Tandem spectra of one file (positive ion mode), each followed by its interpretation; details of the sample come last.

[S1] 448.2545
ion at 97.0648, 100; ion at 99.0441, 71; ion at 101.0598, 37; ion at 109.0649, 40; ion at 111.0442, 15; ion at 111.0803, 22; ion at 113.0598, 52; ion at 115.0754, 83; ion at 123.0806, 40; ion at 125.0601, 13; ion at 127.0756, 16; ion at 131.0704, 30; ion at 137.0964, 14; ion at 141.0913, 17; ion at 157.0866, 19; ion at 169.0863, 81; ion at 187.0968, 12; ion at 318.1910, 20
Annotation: Best ion formula, uncertain: C21H38NO9+. It comes off at 0.8 min.
Peak assignments: 318.1910 C15H28NO6+ loss of C6H10O3; 187.0968 C9H15O4+; 169.0863 C9H13O3+; 157.0866 C8H13O3+; 141.0913 C8H13O2+; 137.0964 C9H13O+; 131.0704 C6H11O3+; 127.0756 C7H11O2+; 125.0601 C7H9O2+; 123.0806 C8H11O+; 115.0754 C6H11O2+; 113.0598 C6H9O2+; 111.0803 C7H11O+; 111.0442 C6H7O2+; 109.0649 C7H9O+; 101.0598 C5H9O2+; 99.0441 C5H7O2+; 97.0648 C6H9O+

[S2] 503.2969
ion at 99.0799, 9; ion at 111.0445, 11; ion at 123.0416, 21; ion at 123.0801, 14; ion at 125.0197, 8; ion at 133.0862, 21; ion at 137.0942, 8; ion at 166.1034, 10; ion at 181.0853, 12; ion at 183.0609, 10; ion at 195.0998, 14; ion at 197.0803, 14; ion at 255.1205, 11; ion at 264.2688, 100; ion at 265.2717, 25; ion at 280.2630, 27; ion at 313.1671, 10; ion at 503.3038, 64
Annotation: Best ion formula, uncertain: C27H44NaO7+. This scan alone may not settle the call. It comes off at 0.8 min.

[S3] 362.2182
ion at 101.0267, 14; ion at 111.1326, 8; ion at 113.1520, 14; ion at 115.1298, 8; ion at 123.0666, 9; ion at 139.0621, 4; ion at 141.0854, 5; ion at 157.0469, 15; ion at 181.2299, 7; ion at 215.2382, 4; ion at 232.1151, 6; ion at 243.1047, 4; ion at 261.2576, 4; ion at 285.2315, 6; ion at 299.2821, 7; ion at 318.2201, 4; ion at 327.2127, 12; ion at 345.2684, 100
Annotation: Ion formula C17H32NO7+; adduct and structure open. This scan alone may not settle the call. Some main peaks are unassigned, so the spectrum may be mixed. It comes off at 0.3 min.

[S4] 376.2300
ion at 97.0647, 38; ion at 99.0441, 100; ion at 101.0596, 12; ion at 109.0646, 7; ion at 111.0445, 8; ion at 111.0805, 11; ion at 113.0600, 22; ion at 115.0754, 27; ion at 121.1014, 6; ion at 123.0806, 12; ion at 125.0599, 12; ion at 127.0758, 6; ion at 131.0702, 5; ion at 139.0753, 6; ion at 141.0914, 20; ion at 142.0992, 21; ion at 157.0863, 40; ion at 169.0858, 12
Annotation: Tentative formulas, best first: C16H35NNaO7+ (score 0.78, explains 97%). Top candidate: [M+Na]+ of C16H35NO7. Assuming C16H35NNaO7+: fragment formulas: 169.0858 C9H13O3+, 157.0863 C8H13O3+, 141.0914 C8H13O2+, 139.0753 C8H11O2+, 131.0702 C6H11O3+, 127.0758 C7H11O2+, 125.0599 C7H9O2+, 123.0806 C8H11O+, 121.1014 C9H13+, 115.0754 C6H11O2+, 113.0600 C6H9O2+, 111.0805 C7H11O+, 111.0445 C6H7O2+, 109.0646 C7H9O+, 101.0596 C5H9O2+, 99.0441 C5H7O2+, 97.0647 C6H9O+. It comes off at 0.1 min.

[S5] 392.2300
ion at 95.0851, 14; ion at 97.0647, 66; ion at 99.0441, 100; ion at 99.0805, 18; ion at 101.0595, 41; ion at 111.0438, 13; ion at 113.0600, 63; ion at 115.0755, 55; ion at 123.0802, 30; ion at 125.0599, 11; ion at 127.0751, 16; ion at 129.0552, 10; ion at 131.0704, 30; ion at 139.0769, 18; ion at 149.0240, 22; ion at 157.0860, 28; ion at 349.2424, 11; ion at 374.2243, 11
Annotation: Best ion formula, uncertain: C18H34NO8+. It comes off at 0.3 min.
Peak assignments: 157.0860 C8H13O3+; 149.0240 C8H5O3+; 131.0704 C6H11O3+; 129.0552 C6H9O3+; 127.0751 C7H11O2+; 125.0599 C7H9O2+; 123.0802 C8H11O+; 115.0755 C6H11O2+; 113.0600 C6H9O2+; 111.0438 C6H7O2+; 101.0595 C5H9O2+; 99.0805 C6H11O+; 99.0441 C5H7O2+; 97.0647 C6H9O+; 95.0851 C7H11+

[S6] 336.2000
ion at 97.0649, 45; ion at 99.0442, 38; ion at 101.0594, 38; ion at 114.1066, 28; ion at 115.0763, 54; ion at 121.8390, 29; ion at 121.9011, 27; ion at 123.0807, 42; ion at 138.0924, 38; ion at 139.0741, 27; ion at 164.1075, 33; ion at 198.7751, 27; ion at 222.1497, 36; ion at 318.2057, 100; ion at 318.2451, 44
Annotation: Best ion formula, uncertain: C15H30NO7+. This spectrum alone may not be enough to confirm it. It comes off at 0.2 min.
Peak assignments: 222.1497 C13H20NO2+ loss of C2H10O5; 164.1075 C10H14NO+ loss of C5H16O6; 123.0807 C8H11O+; 115.0763 C6H11O2+; 101.0594 C5H9O2+; 99.0442 C5H7O2+; 97.0649 C6H9O+

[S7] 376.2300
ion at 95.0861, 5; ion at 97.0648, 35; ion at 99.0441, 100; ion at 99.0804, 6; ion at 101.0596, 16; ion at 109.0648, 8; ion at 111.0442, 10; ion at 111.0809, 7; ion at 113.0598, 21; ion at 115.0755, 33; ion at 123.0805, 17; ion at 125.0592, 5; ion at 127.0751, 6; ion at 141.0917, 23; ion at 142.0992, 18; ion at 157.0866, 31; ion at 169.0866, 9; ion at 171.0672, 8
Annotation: Tentative formulas, best first: C16H35NNaO7+ (score 0.76, explains 100%). Top candidate: [M+Na]+ of C16H35NO7. Assuming C16H35NNaO7+: assigned ions: 169.0866 C9H13O3+, 157.0866 C8H13O3+, 141.0917 C8H13O2+, 127.0751 C7H11O2+, 125.0592 C7H9O2+, 123.0805 C8H11O+, 115.0755 C6H11O2+, 113.0598 C6H9O2+, 111.0809 C7H11O+, 111.0442 C6H7O2+, 109.0648 C7H9O+, 101.0596 C5H9O2+, 99.0804 C6H11O+, 99.0441 C5H7O2+, 97.0648 C6H9O+, 95.0861 C7H11+. It comes off at 0.8 min.

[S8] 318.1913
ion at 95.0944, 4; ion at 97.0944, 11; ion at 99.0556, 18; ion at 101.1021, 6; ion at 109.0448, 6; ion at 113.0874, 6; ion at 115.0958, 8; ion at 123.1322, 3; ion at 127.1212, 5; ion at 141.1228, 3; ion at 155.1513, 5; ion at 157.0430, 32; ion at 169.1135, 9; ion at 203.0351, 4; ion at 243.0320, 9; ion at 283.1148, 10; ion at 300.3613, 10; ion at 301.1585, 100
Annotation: Ion formula C15H28NO6+; adduct and structure open. This scan alone may not settle the call. Some main peaks are unassigned, so the spectrum may be mixed. It comes off at 0.6 min.

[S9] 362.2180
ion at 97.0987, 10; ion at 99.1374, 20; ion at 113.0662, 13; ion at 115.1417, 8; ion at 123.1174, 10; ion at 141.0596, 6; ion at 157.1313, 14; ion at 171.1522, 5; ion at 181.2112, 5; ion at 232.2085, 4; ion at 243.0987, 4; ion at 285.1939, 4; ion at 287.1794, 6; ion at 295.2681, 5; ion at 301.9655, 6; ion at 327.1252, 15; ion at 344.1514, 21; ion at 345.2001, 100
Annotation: Ion formula C17H32NO7+; adduct and structure open. This scan alone may not settle the call. Some main peaks are unassigned, so the spectrum may be mixed. It comes off at 0.4 min.

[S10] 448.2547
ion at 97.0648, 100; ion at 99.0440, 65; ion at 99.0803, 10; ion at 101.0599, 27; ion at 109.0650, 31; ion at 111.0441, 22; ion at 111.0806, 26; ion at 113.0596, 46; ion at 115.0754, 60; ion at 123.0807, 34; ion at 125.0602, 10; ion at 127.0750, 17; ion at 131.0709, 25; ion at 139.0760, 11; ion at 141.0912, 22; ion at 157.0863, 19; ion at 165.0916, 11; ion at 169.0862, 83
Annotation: Best ion formula, uncertain: C21H38NO9+. It comes off at 0.6 min.
Peak assignments: 169.0862 C9H13O3+; 165.0916 C10H13O2+; 157.0863 C8H13O3+; 141.0912 C8H13O2+; 139.0760 C8H11O2+; 131.0709 C6H11O3+; 127.0750 C7H11O2+; 125.0602 C7H9O2+; 123.0807 C8H11O+; 115.0754 C6H11O2+; 113.0596 C6H9O2+; 111.0806 C7H11O+; 111.0441 C6H7O2+; 109.0650 C7H9O+; 101.0599 C5H9O2+; 99.0803 C6H11O+; 99.0440 C5H7O2+; 97.0648 C6H9O+

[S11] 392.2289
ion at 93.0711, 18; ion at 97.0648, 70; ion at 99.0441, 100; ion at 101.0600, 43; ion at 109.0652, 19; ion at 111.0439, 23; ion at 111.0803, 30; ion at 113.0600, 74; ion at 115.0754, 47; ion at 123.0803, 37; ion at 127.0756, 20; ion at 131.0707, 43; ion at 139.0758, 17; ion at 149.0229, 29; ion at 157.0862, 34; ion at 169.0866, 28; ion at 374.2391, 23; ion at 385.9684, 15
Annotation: Best ion formula, uncertain: C18H34NO8+. It comes off at 0.7 min.
Peak assignments: 169.0866 C9H13O3+; 157.0862 C8H13O3+; 149.0229 C8H5O3+; 139.0758 C8H11O2+; 131.0707 C6H11O3+; 127.0756 C7H11O2+; 123.0803 C8H11O+; 115.0754 C6H11O2+; 113.0600 C6H9O2+; 111.0803 C7H11O+; 111.0439 C6H7O2+; 109.0652 C7H9O+; 101.0600 C5H9O2+; 99.0441 C5H7O2+; 97.0648 C6H9O+

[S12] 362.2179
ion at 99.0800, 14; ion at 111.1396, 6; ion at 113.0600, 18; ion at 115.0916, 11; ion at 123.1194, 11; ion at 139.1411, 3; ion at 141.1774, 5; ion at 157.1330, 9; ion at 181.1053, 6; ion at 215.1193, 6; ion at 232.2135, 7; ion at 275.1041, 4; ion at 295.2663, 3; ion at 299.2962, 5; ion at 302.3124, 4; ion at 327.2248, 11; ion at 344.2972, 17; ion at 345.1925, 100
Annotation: Ion C17H32NO7+, likely [M+NH4]+ of C17H28O7; structure open. This scan alone may not settle the call. It comes off at 0.7 min.
Peak assignments: 345.1925 C17H29O7+ loss of NH3; 113.0600 C6H9O2+; 99.0800 C6H11O+

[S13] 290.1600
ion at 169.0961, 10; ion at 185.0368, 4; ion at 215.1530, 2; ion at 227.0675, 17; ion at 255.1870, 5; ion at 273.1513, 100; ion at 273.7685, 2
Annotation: Ion formula C13H24NO6+; adduct and structure open. This scan alone may not settle the call. Some main peaks are unassigned, so the spectrum may be mixed. It comes off at 0.9 min.

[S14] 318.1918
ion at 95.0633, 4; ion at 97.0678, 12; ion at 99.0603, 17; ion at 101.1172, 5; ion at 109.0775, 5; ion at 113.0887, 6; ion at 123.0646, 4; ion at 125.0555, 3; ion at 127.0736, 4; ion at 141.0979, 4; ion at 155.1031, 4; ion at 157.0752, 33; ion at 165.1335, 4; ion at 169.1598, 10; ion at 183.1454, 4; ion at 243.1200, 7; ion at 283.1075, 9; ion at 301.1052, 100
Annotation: Ion formula C15H28NO6+; adduct and structure open. This scan alone may not settle the call. Some main peaks are unassigned, so the spectrum may be mixed. It comes off at 0.4 min.

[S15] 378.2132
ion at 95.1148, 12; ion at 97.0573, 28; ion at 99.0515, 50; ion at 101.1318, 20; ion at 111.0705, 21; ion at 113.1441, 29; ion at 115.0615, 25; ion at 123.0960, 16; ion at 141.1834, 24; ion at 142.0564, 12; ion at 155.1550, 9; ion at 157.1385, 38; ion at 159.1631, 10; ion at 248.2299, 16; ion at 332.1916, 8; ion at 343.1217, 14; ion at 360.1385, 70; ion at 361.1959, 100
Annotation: Low-mass fragments fit 155.1550 C9H19N2+, 101.1318 C7H17+. It comes off at 0.4 min.

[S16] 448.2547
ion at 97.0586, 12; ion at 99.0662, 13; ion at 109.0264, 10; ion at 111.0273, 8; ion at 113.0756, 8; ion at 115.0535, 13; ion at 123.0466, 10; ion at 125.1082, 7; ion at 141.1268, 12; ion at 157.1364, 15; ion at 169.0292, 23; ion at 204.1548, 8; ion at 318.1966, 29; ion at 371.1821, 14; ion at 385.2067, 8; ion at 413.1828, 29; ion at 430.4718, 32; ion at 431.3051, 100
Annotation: Low-mass fragments fit 125.1082 C7H13N2+, 99.0662 C3H7N4+. It comes off at 0.6 min.

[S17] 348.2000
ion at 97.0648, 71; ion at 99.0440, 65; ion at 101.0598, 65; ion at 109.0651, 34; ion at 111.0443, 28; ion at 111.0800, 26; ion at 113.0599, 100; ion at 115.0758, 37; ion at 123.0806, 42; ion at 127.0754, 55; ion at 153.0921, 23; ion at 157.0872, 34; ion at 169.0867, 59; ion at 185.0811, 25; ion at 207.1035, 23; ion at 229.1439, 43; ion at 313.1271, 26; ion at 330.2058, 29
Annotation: Ion C16H30NO7+, likely [M+NH4]+ of C16H26O7; structure open. It comes off at 0.2 min.
Peak assignments: 229.1439 C12H21O4+ loss of C4H9NO3; 185.0811 C9H13O4+ loss of C7H17NO3; 169.0867 C9H13O3+ loss of C7H17NO4; 153.0921 C9H13O2+ loss of C7H17NO5; 127.0754 C7H11O2+; 123.0806 C8H11O+; 115.0758 C6H11O2+; 113.0599 C6H9O2+; 111.0800 C7H11O+; 111.0443 C6H7O2+; 109.0651 C7H9O+; 101.0598 C5H9O2+; 99.0440 C5H7O2+; 97.0648 C6H9O+

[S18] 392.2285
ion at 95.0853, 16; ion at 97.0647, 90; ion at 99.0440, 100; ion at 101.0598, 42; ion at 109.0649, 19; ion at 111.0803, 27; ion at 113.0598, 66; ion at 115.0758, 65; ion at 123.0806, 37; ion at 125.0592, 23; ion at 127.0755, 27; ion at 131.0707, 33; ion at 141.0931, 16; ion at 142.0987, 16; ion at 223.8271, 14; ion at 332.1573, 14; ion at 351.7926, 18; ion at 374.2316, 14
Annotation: Best ion formula, uncertain: C18H34NO8+. It comes off at 0.5 min.
Peak assignments: 131.0707 C6H11O3+; 127.0755 C7H11O2+; 125.0592 C7H9O2+; 123.0806 C8H11O+; 115.0758 C6H11O2+; 113.0598 C6H9O2+; 111.0803 C7H11O+; 109.0649 C7H9O+; 101.0598 C5H9O2+; 99.0440 C5H7O2+; 97.0647 C6H9O+; 95.0853 C7H11+

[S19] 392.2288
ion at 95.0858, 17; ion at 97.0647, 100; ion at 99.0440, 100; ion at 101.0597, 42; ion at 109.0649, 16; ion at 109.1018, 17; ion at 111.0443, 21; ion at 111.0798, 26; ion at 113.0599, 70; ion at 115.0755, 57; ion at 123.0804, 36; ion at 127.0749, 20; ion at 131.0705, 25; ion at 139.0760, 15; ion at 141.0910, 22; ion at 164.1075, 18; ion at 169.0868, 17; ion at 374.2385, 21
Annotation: Best ion formula, uncertain: C18H34NO8+. It comes off at 0.6 min.
Peak assignments: 169.0868 C9H13O3+; 164.1075 C10H14NO+; 141.0910 C8H13O2+; 139.0760 C8H11O2+; 131.0705 C6H11O3+; 127.0749 C7H11O2+; 123.0804 C8H11O+; 115.0755 C6H11O2+; 113.0599 C6H9O2+; 111.0798 C7H11O+; 111.0443 C6H7O2+; 109.1018 C8H13+; 109.0649 C7H9O+; 101.0597 C5H9O2+; 99.0440 C5H7O2+; 97.0647 C6H9O+; 95.0858 C7H11+

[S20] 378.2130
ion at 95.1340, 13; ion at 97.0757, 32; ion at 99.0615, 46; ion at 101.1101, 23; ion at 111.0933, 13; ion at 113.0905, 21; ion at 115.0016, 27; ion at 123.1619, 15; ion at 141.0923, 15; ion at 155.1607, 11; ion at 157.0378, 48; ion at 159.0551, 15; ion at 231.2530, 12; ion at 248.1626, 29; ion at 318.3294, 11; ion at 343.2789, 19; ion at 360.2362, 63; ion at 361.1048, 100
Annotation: Low-mass fragments fit 97.0757 C5H9N2+. It comes off at 0.5 min.

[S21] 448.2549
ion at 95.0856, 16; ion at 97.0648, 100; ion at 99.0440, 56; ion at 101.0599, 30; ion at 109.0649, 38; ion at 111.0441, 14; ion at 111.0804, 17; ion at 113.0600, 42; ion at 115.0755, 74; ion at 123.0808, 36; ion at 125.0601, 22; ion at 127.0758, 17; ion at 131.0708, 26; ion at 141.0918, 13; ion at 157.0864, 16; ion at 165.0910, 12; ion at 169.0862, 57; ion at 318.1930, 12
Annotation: Best ion formula, uncertain: C21H38NO9+. It comes off at 0.2 min.
Peak assignments: 318.1930 C15H28NO6+ loss of C6H10O3; 169.0862 C9H13O3+; 165.0910 C10H13O2+; 157.0864 C8H13O3+; 141.0918 C8H13O2+; 131.0708 C6H11O3+; 127.0758 C7H11O2+; 125.0601 C7H9O2+; 123.0808 C8H11O+; 115.0755 C6H11O2+; 113.0600 C6H9O2+; 111.0804 C7H11O+; 111.0441 C6H7O2+; 109.0649 C7H9O+; 101.0599 C5H9O2+; 99.0440 C5H7O2+; 97.0648 C6H9O+; 95.0856 C7H11+

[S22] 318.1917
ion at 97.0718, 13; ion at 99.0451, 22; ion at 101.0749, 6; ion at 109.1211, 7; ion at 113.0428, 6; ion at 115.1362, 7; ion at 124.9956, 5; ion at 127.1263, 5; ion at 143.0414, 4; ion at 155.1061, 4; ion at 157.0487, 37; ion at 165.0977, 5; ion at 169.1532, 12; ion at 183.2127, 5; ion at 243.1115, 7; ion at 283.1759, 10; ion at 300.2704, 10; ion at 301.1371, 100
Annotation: Ion formula C15H28NO6+; adduct and structure open. This scan alone may not settle the call. Some main peaks are unassigned, so the spectrum may be mixed. It comes off at 0.3 min.

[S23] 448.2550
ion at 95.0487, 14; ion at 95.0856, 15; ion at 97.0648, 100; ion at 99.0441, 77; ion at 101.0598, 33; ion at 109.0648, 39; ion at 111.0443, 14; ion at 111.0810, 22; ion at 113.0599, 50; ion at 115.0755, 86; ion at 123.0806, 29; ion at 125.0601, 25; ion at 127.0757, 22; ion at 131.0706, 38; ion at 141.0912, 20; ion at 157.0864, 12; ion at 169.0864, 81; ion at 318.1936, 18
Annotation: Best ion formula, uncertain: C21H38NO9+. It comes off at 0.4 min.
Peak assignments: 169.0864 C9H13O3+; 157.0864 C8H13O3+; 141.0912 C8H13O2+; 131.0706 C6H11O3+; 127.0757 C7H11O2+; 125.0601 C7H9O2+; 123.0806 C8H11O+; 115.0755 C6H11O2+; 113.0599 C6H9O2+; 111.0810 C7H11O+; 111.0443 C6H7O2+; 109.0648 C7H9O+; 101.0598 C5H9O2+; 99.0441 C5H7O2+; 97.0648 C6H9O+; 95.0856 C7H11+; 95.0487 C6H7O+

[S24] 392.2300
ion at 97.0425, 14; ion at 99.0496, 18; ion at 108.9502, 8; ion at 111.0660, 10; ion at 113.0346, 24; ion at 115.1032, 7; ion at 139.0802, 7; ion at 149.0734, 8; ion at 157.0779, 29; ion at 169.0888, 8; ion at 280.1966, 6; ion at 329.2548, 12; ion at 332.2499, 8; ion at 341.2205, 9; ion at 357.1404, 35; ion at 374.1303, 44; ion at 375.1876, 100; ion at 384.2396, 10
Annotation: Low-mass fragments fit 113.0346 C4H5N2O2+, 111.0660 C4H7N4+. It comes off at 0.3 min.

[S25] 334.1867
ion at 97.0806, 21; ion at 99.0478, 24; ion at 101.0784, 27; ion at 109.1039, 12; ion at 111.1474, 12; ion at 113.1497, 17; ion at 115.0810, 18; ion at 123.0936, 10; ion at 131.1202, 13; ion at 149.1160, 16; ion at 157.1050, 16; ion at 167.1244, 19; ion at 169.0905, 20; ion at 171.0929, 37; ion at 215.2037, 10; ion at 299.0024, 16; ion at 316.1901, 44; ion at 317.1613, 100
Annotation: Best ion formula, uncertain: C15H28NO7+. This scan alone may not settle the call. Some main peaks are unassigned, so the spectrum may be mixed. It comes off at 0.7 min.

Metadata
Acquired on: LTQ Velos ETD
Study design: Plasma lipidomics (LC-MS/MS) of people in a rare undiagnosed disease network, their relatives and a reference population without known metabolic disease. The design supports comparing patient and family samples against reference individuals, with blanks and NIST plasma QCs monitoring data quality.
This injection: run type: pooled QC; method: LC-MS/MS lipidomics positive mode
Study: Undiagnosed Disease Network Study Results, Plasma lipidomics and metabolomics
